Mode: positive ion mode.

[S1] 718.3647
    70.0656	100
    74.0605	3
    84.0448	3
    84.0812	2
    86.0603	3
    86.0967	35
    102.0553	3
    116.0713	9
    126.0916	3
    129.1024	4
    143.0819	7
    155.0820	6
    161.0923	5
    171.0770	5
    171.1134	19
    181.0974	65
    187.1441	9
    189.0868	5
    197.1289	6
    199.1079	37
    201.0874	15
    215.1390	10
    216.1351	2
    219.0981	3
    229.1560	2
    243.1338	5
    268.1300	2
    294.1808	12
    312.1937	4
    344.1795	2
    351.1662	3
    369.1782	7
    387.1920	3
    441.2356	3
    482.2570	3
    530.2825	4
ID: Ion C30H52N7O13+, likely [M+H]+ of C30H51N7O13; structure open. RT 3.4 min.
Fragment ions: 369.1782: C16H25N4O6+; 312.1937: C16H22N7+; 294.1808: C13H22N6O2+•; 243.1338: C11H19N2O4+; 215.1390: C10H19N2O3+; 201.0874: C8H13N2O4+; 199.1079: C9H15N2O3+; 197.1289: C10H17N2O2+; 189.0868: C7H13N2O4+; 187.1441: C9H19N2O2+; 181.0974: C9H13N2O2+; 171.1134: C8H15N2O2+; 171.0770: C7H11N2O3+; 161.0923: C6H13N2O3+; 155.0820: C7H11N2O2+; 143.0819: C6H11N2O2+; 116.0713: C5H10NO2+; 86.0967: C5H12N+; 70.0656: C4H8N+

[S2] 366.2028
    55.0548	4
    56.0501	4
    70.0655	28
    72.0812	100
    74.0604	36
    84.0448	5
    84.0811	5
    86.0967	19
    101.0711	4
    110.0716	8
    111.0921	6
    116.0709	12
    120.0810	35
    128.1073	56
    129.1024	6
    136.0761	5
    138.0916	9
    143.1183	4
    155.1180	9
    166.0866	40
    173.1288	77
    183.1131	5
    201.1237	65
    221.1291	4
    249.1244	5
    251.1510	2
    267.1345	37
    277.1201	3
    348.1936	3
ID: [M+H]+ of C18H27N3O5; a weak lead is Thr-Val-Phe, CC(C)C(NC(=O)C(N)C(C)O)C(=O)NC(Cc1ccccc1)C(=O)O or something close to it. RT 3.5 min.
Fragment ions: 267.1345: C13H19N2O4+ (C5H9NO lost); 249.1244: C13H17N2O3+; 201.1237: C9H17N2O3+; 183.1131: C9H15N2O2+; 173.1288: C8H17N2O2+; 166.0866: C9H12NO2+; 155.1180: C8H15N2O+; 138.0916: C8H12NO+; 136.0761: C8H10NO+; 129.1024: C6H13N2O+; 128.1073: C7H14NO+; 120.0810: C8H10N+; 116.0709: C5H10NO2+; 111.0921: C6H11N2+; 110.0716: C5H8N3+; 86.0967: C5H12N+; 84.0811: C5H10N+; 84.0448: C4H6NO+; 74.0604: C3H8NO+; 72.0812: C4H10N+; 70.0655: C4H8N+; 55.0548: C4H7+
Chance of each structure for C18H27N3O5 [M+H]+: Val-Thr-Phe, CC(C)C(N)C(=O)NC(C(=O)NC(Cc1ccccc1)C(=O)O)C(C)O (0.26); Thr-Val-Phe, CC(C)C(NC(=O)C(N)C(C)O)C(=O)NC(Cc1ccccc1)C(=O)O (0.08); not listed (0.66)

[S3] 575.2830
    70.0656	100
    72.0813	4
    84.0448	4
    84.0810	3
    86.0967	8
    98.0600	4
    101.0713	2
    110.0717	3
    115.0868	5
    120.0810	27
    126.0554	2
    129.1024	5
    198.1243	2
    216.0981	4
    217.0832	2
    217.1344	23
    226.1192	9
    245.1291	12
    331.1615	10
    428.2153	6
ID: [M+H]+ of C27H38N6O8; probably NC(=O)CCC(NC(=O)C1CCCN1C(=O)C1CCCN1C(=O)C(N)Cc1ccccc1)C(=O)NC(CO)C(=O)O or a near isomer. Class: Polypeptides. RT 3.4 min.
Fragment ions: 428.2153: C18H30N5O7+; 331.1615: C13H23N4O6+; 245.1291: C14H17N2O2+; 226.1192: C10H16N3O3+; 217.1344: C13H17N2O+; 129.1024: C6H13N2O+; 120.0810: C8H10N+; 115.0868: C5H11N2O+; 86.0967: C5H12N+; 70.0656: C4H8N+
Chance of each structure for C27H38N6O8 [M+H]+: NC(=O)CCC(NC(=O)C1CCCN1C(=O)C1CCCN1C(=O)C(N)Cc1ccccc1)C(=O)NC(CO)C(=O)O (0.73); not listed (0.27)

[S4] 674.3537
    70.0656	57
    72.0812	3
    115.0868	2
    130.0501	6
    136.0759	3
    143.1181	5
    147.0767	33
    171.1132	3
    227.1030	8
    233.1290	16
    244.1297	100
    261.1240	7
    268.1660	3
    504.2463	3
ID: [M+H]+ of C32H47N7O9; a weak lead is CC(N)C(=O)NC(C(=O)N1CCCC1C(=O)NC(Cc1ccc(O)cc1)C(=O)N1CCCC1C(=O)NC(CCC(N)=O)C(=O)O)C(C)C or something close to it. RT 3.4 min.
Fragment ions: 261.1240: C14H17N2O3+; 244.1297: C10H18N3O4+; 233.1290: C13H17N2O2+; 227.1030: C10H15N2O4+; 147.0767: C5H11N2O3+; 143.1181: C7H15N2O+; 130.0501: C5H8NO3+; 70.0656: C4H8N+
Chance of each structure for C32H47N7O9 [M+H]+: CC(N)C(=O)NC(C(=O)N1CCCC1C(=O)NC(Cc1ccc(O)cc1)C(=O)N1CCCC1C(=O)NC(CCC(N)=O)C(=O)O)C(C)C (0.56); not listed (0.44)

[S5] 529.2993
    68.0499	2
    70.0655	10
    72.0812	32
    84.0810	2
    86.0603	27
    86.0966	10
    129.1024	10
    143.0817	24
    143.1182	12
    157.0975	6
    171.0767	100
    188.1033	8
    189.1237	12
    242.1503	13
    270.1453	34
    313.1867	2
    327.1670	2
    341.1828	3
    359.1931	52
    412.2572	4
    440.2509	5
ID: Ion C23H41N6O8+, likely [M+H]+ of C23H40N6O8; structure open. Class: Carboxylic acids and derivatives. RT 3.4 min.
Fragment ions: 440.2509: C20H34N5O6+ (C3H7NO2 lost); 412.2572: C19H34N5O5+; 359.1931: C15H27N4O6+; 270.1453: C12H20N3O4+; 242.1503: C11H20N3O3+; 189.1237: C8H17N2O3+; 188.1033: C7H14N3O3+; 171.0767: C7H11N2O3+; 157.0975: C7H13N2O2+; 143.1182: C7H15N2O+; 143.0817: C6H11N2O2+; 129.1024: C6H13N2O+; 86.0966: C5H12N+; 86.0603: C4H8NO+; 72.0812: C4H10N+; 70.0655: C4H8N+

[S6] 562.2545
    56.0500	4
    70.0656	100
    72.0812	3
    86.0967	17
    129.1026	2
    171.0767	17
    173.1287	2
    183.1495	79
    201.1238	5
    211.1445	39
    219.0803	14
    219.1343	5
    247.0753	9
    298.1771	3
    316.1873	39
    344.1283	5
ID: Ion C23H40N5O9S+, likely [M+H]+ of C23H39N5O9S; structure open. RT 3.4 min.
Fragment ions: 344.1283: C14H22N3O5S+; 316.1873: C14H26N3O5+; 219.1343: C9H19N2O4+; 211.1445: C11H19N2O2+; 201.1238: C9H17N2O3+; 183.1495: C10H19N2O+; 171.0767: C7H11N2O3+; 86.0967: C5H12N+; 70.0656: C4H8N+
Chance of each structure for C23H39N5O9S [M+H]+: CSCCC(NC(=O)C(N)CC(=O)O)C(=O)N1CCCC1C(=O)NC(CC(C)C)C(=O)NC(CO)C(=O)O (in silico) (0.11); not listed (0.89)

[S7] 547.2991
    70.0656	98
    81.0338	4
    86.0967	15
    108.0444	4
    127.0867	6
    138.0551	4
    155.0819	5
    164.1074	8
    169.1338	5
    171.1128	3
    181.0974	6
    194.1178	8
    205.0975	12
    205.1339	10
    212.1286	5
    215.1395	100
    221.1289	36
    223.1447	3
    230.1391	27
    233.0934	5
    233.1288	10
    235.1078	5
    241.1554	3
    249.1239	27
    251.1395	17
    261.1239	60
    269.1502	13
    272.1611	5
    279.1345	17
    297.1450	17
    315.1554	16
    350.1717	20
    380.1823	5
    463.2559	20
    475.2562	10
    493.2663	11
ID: Losses from the precursor: 3 H2O to 493.2663. By mass alone: 164.1074 C10H14NO+, 155.0819 C7H11N2O2+, 127.0867 C6H11N2O+, 86.0967 C5H12N+, 70.0656 C4H8N+. Tentative formulas, best first: C24H43N4O10+, score 0.25. RT 3.4 min.

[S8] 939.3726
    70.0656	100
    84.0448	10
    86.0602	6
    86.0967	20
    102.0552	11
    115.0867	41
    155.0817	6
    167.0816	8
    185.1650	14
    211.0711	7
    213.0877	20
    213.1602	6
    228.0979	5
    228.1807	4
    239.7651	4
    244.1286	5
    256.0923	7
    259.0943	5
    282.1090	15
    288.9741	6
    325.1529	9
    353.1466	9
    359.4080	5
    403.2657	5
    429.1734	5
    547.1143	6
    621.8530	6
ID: By mass alone: 167.0816 C8H11N2O2+, 155.0817 C7H11N2O2+, 115.0867 C5H11N2O+, 102.0552 C4H8NO2+, 86.0967 C5H12N+, 86.0602 C4H8NO+, 84.0448 C4H6NO+, 70.0656 C4H8N+. RT 3.5 min.

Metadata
Source: Bacteroides thetaiotaomicron
Instrument: Q Exactive
Preparation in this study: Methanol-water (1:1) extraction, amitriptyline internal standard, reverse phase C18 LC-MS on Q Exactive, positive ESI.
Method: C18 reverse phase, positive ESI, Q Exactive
Dose: 10 uL
Extract: methanol-water (1:1)
Time: 24 h
Medium: diluted BHI
Material: culture supernatant
Setting: anaerobic
Treatment: IQ
Strain: VPI-5482
Title: Bacteroides thetaiotaomicron
